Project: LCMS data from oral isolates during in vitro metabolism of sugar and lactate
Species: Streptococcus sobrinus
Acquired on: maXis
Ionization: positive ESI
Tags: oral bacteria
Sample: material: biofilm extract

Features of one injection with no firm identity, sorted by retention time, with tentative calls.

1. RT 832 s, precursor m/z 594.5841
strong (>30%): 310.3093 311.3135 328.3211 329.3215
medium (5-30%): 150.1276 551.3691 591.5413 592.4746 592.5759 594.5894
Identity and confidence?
Tentative composition C38H76NO3+.

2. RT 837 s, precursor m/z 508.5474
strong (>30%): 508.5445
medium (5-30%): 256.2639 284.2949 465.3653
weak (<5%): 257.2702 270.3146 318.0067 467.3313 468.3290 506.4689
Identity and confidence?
Tentative composition C34H70NO+.

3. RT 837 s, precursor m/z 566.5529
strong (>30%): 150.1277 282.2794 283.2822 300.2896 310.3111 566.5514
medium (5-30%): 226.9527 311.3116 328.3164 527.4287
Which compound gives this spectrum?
Tentative composition C36H72NO3+.

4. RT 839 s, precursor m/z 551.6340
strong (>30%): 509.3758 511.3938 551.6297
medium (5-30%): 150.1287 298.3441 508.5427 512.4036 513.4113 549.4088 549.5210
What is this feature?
By mass alone: 150.1287 C10H16N+.

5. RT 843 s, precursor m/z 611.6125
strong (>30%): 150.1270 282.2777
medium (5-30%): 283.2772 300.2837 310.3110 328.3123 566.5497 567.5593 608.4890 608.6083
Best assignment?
Candidate ion formulas, none certain: C38H79N2O3+ 0.29. Neutral losses: C2H7N to 566.5497.

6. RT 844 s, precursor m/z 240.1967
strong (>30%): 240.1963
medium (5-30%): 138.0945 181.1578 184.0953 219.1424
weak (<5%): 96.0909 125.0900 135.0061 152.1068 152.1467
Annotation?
Tentative composition C14H26NO2+. A better scan would help confirm this.

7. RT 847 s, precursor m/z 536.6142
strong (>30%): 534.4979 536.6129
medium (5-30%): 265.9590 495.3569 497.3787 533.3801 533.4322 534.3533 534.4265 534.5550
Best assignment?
No annotation.

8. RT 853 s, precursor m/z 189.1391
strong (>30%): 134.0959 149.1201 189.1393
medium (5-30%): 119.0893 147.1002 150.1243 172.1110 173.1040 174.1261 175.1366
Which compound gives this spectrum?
Ion formula C12H17N2+; adduct and structure open. A better scan would help confirm this.

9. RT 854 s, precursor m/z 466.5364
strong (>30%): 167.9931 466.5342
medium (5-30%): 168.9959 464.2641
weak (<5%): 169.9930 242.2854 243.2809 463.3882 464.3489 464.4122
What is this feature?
Tentative composition C32H68N+. A better scan would help confirm this.

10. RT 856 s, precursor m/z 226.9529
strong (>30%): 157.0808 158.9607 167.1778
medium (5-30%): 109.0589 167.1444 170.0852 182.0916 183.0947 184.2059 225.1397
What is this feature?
Unknown.

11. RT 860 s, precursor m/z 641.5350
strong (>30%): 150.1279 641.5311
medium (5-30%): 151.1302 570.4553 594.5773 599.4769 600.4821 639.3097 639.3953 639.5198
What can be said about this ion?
By mass alone: 150.1279 C10H16N+.

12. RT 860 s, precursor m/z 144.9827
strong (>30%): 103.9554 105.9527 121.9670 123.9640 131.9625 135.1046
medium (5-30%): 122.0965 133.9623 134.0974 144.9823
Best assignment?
Reads as inorganic or metal-containing ion.

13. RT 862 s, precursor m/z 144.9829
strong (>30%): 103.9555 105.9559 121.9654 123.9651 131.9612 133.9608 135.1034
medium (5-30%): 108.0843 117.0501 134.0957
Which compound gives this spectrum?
Reads as inorganic or metal-containing ion.

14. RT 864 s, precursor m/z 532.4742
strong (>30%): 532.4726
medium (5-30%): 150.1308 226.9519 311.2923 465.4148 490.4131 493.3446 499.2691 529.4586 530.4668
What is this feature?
Tentative composition C32H63NNaO3+. Another ion of the same compound would help confirm this.
